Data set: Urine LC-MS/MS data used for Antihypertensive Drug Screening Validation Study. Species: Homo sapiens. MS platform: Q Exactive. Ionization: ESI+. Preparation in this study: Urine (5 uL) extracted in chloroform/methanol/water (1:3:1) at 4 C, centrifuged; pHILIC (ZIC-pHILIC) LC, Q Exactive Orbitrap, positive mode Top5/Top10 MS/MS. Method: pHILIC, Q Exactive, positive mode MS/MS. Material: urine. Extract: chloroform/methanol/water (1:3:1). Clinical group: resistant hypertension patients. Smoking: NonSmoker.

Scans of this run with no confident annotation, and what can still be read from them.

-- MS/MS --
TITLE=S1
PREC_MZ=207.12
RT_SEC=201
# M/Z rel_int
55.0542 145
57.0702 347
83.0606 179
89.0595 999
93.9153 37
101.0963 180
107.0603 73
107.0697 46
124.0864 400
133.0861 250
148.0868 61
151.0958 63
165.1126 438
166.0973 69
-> Fragments with one fitting formula: 133.0861 C6H13O3+, 124.0864 C6H10N3+, 83.0606 C4H7N2+, 57.0702 C4H9+, 55.0542 C4H7+. Possible markers: 133.0861 (polyethylene glycol unit).

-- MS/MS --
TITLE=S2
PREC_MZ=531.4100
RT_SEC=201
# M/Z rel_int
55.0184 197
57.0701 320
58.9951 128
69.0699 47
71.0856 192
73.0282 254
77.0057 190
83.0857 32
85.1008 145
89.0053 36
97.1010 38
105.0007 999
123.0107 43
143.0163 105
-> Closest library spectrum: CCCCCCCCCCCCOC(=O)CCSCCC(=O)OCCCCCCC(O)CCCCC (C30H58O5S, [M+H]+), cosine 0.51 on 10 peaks; too weak to name it. Fragments with one fitting formula: 85.1008 C6H13+, 73.0282 C3H5O2+, 71.0856 C5H11+, 57.0701 C4H9+, 55.0184 C3H3O+.

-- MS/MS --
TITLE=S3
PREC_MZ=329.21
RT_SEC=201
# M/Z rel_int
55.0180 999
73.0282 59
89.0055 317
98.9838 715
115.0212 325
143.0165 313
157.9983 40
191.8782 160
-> Fragments with one fitting formula: 73.0282 C3H5O2+, 55.0180 C3H3O+.
